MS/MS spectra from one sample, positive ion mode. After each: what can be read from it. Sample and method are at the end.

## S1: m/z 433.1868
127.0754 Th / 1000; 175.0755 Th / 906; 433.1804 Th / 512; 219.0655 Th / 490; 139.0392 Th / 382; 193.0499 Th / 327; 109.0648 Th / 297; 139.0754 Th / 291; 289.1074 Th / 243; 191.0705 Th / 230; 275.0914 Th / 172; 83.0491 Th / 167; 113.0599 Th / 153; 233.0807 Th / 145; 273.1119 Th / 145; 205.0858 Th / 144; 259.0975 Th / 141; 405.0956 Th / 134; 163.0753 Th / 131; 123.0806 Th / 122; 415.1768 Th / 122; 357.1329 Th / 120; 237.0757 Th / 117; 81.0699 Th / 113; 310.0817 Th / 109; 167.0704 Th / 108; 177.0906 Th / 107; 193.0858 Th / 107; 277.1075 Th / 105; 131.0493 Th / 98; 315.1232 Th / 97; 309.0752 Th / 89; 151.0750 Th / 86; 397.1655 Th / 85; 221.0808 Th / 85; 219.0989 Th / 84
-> Candidate ion formulas, none certain: C23H29O8+, score 0.51; C24H25N4O4+, score 0.08. The first would be C23H28O8 as [M+H]+. Under C23H29O8+: peaks explained: 415.1768 C23H27O7+, 397.1655 C23H25O6+, 357.1329 C20H21O6+, 315.1232 C18H19O5+, 289.1074 C16H17O5+, 277.1075 C15H17O5+, 275.0914 C15H15O5+, 273.1119 C16H17O4+, 259.0975 C15H15O4+, 237.0757 C12H13O5+, 233.0807 C13H13O4+, 221.0808 C12H13O4+, 219.0655 C12H11O4+, 205.0858 C12H13O3+, 193.0858 C11H13O3+, 193.0499 C10H9O4+, 191.0705 C11H11O3+, 177.0906 C11H13O2+, 175.0755 C11H11O2+, 167.0704 C9H11O3+, 163.0753 C10H11O2+, 151.0750 C9H11O2+, 139.0754 C8H11O2+, 139.0392 C7H7O3+, 131.0493 C9H7O+, 127.0754 C7H11O2+, 123.0806 C8H11O+, 113.0599 C6H9O2+, 109.0648 C7H9O+, 83.0491 C5H7O+, 81.0699 C6H9+. Precursor loses H2O to 415.1768. tR 4.4 min.

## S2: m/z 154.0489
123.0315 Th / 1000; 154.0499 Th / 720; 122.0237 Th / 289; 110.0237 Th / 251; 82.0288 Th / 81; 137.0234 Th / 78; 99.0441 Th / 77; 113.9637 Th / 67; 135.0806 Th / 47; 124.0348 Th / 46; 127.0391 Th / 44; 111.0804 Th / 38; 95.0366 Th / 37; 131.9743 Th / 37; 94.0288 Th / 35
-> Ion C7H8NO3+, likely [M+H]+ of C7H7NO3; structure open. (p = 0.83). tR 4.3 min.
Annotated peaks: m/z 82.0288 C4H4NO+ (loss of C3H4O2); m/z 99.0441 C5H7O2+ (loss of C2HNO); m/z 110.0237 C5H4NO2+ (loss of C2H4O); m/z 122.0237 C6H4NO2+ (loss of CH4O); m/z 123.0315 C6H5NO2+•; m/z 127.0391 C6H7O3+ (loss of HCN); m/z 137.0234 C7H5O3+ (loss of NH3); m/z 154.0499 C7H8NO3+ precursor

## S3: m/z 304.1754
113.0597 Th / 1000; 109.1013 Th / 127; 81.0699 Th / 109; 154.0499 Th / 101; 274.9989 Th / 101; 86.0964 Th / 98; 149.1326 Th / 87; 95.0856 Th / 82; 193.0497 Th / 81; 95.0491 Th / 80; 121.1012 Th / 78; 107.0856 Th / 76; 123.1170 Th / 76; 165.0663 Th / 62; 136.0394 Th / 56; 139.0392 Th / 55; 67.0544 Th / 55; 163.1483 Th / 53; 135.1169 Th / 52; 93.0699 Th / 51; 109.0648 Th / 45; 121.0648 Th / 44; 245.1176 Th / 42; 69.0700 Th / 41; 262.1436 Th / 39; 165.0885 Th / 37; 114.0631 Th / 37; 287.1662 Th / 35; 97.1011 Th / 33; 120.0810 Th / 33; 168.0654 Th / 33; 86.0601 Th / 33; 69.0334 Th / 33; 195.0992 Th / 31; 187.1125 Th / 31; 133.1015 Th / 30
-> Tentatively C=C(C)C(=O)OCCOCCOCCOC(=O)C(=C)C (C14H22O6, [M+NH4]+). (p = 0.63). tR 4.3 min.
Annotated peaks: m/z 67.0544 C5H7+; m/z 69.0700 C5H9+; m/z 81.0699 C6H9+; m/z 93.0699 C7H9+; m/z 95.0491 C6H7O+; m/z 95.0856 C7H11+; m/z 107.0856 C8H11+ (loss of C6H15NO6); m/z 109.0648 C7H9O+ (loss of C7H17NO5); m/z 109.1013 C8H13+ (loss of C6H13NO6); m/z 113.0597 C6H9O2+ (loss of C8H17NO4); m/z 121.0648 C8H9O+ (loss of C6H17NO5); m/z 121.1012 C9H13+ (loss of C5H13NO6); m/z 123.1170 C9H15+ (loss of C5H11NO6); m/z 135.1169 C10H15+ (loss of C4H11NO6); m/z 139.0392 C7H7O3+ (loss of C7H19NO3); m/z 149.1326 C11H17+ (loss of C3H9NO6); m/z 154.0499 C7H8NO3+ (loss of C7H18O3); m/z 163.1483 C12H19+ (loss of C2H7NO6)
Candidates for C14H22O6 [M+NH4]+, with the chance of each: C=C(C)C(=O)OCCOCCOCCOC(=O)C(=C)C, p=63%; none of these, p=37%

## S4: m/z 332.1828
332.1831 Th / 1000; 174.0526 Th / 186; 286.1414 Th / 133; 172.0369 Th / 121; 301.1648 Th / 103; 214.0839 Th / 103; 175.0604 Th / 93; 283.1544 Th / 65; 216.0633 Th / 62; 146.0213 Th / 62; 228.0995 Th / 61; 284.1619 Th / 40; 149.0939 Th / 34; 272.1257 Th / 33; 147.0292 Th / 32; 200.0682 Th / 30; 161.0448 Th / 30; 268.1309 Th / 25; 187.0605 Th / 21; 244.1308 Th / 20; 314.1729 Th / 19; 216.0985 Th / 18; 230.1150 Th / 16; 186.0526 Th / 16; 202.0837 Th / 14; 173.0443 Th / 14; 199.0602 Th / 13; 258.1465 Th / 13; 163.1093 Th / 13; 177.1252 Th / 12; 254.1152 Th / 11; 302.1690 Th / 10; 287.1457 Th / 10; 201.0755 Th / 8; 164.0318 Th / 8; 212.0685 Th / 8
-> Tentative composition C17H27NNaO4+. A better scan would help confirm this. (p = 0.79). tR 4.3 min.
Annotated peaks: m/z 146.0213 C6H5NNaO2+ (loss of C11H22O2); m/z 147.0292 C6H6NNaO2+•; m/z 149.0939 C8H14NaO+ (loss of C9H13NO3); m/z 161.0448 C7H8NNaO2+•; m/z 163.1093 C9H16NaO+ (loss of C8H11NO3); m/z 164.0318 C6H7NNaO3+ (loss of C11H20O); m/z 172.0369 C8H7NNaO2+ (loss of C9H20O2); m/z 174.0526 C8H9NNaO2+ (loss of C9H18O2); m/z 175.0604 C8H10NNaO2+•; m/z 177.1252 C10H18NaO+ (loss of C7H9NO3); m/z 186.0526 C9H9NNaO2+ (loss of C8H18O2); m/z 187.0605 C9H10NNaO2+•; m/z 200.0682 C10H11NNaO2+ (loss of C7H16O2); m/z 202.0837 C10H13NNaO2+ (loss of C7H14O2); m/z 214.0839 C11H13NNaO2+ (loss of C6H14O2); m/z 216.0633 C10H11NNaO3+ (loss of C7H16O); m/z 228.0995 C12H15NNaO2+ (loss of C5H12O2); m/z 230.1150 C12H17NNaO2+ (loss of C5H10O2); m/z 244.1308 C13H19NNaO2+ (loss of C4H8O2); m/z 258.1465 C14H21NNaO2+ (loss of C3H6O2); m/z 272.1257 C14H19NNaO3+ (loss of C3H8O); m/z 284.1619 C16H23NNaO2+ (loss of CH4O2); m/z 286.1414 C15H21NNaO3+ (loss of C2H6O); m/z 301.1648 C16H24NNaO3+•; m/z 314.1729 C17H25NNaO3+ (loss of H2O); m/z 332.1831 C17H27NNaO4+ precursor

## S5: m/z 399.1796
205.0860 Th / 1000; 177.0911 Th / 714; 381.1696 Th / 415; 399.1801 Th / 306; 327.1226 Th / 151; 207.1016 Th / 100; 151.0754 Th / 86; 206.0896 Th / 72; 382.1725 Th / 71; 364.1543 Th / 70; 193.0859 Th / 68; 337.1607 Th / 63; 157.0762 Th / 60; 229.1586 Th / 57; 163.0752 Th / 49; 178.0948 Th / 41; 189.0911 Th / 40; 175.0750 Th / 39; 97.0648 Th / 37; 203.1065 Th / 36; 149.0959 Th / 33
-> Ion C23H27O6+, likely [M+H]+ of C23H26O6; structure open. (p = 0.73). tR 4.3 min.
Annotated peaks: m/z 151.0754 C9H11O2+; m/z 163.0752 C10H11O2+; m/z 177.0911 C11H13O2+; m/z 193.0859 C11H13O3+; m/z 205.0860 C12H13O3+ (loss of C11H14O3); m/z 207.1016 C12H15O3+ (loss of C11H12O3); m/z 229.1586 C16H21O+ (loss of C7H6O5); m/z 327.1226 C19H19O5+ (loss of C4H8O); m/z 381.1696 C23H25O5+ (loss of H2O); m/z 399.1801 C23H27O6+ precursor

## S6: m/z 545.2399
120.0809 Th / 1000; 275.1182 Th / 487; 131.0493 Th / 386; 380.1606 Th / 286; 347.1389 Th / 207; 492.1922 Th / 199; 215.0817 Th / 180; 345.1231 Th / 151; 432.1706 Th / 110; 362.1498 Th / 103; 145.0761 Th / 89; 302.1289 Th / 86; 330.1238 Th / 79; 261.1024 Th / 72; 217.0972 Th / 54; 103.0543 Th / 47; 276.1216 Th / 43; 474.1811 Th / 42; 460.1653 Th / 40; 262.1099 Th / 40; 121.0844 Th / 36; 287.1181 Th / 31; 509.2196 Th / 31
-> Tentative composition C30H33N4O6+. (p = 0.78). tR 4.4 min.
Annotated peaks: m/z 103.0543 C8H7+; m/z 120.0809 C8H10N+; m/z 131.0493 C9H7O+; m/z 145.0761 C9H9N2+; m/z 215.0817 C12H11N2O2+; m/z 217.0972 C12H13N2O2+; m/z 261.1024 C17H13N2O+; m/z 275.1182 C18H15N2O+; m/z 302.1289 C19H16N3O+; m/z 330.1238 C20H16N3O2+; m/z 345.1231 C21H17N2O3+; m/z 347.1389 C21H19N2O3+ (loss of C9H14N2O3); m/z 362.1498 C21H20N3O3+ (loss of C9H13NO3); m/z 380.1606 C21H22N3O4+ (loss of C9H11NO2); m/z 432.1706 C28H22N3O2+ (loss of C2H11NO4); m/z 460.1653 C29H22N3O3+ (loss of CH11NO3); m/z 474.1811 C30H24N3O3+ (loss of H9NO3); m/z 492.1922 C30H26N3O4+ (loss of 2 H2O + NH3)

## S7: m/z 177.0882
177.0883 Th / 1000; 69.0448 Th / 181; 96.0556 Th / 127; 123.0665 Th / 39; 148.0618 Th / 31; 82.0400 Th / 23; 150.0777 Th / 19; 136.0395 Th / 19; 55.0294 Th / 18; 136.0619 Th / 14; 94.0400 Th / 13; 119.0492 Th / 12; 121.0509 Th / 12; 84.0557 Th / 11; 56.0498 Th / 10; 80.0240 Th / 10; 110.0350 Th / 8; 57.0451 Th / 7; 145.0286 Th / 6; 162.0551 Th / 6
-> Ion C7H9N6+, likely [M+H]+ of C7H8N6; structure open. (p = 0.75). tR 4.3 min.
Annotated peaks: m/z 55.0294 C2H3N2+ (loss of C5H6N4); m/z 56.0498 C3H6N+ (loss of C4H3N5); m/z 69.0448 C3H5N2+ (loss of C4H4N4); m/z 80.0240 C3H2N3+ (loss of C4H7N3); m/z 82.0400 C3H4N3+ (loss of C4H5N3); m/z 84.0557 C3H6N3+ (loss of C4H3N3); m/z 94.0400 C4H4N3+ (loss of C3H5N3); m/z 96.0556 C4H6N3+ (loss of C3H3N3); m/z 121.0509 C5H5N4+ (loss of C2H4N2); m/z 123.0665 C5H7N4+ (loss of C2H2N2); m/z 136.0619 C5H6N5+ (loss of C2H3N); m/z 148.0618 C6H6N5+ (loss of CH3N); m/z 150.0777 C6H8N5+ (loss of HCN); m/z 177.0883 C7H9N6+ precursor

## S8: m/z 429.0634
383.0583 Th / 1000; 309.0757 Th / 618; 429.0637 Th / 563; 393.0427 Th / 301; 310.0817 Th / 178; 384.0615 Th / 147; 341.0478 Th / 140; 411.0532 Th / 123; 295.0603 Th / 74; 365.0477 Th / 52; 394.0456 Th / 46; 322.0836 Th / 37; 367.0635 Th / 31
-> Precursor loses H2O to 411.0532, 2 H2O to 393.0427, CH2O2 to 383.0583. tR 4.3 min.

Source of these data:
Organism listed for the study: Alternaria
Acquired on: Q Exactive
Method: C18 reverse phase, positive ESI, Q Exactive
Time: 3 weeks
Extract: ethyl acetate
Material: fungal culture extract
Project: Chemical and Genetic Fungal Diversity
Tags: LCMS, ALTERNARIA
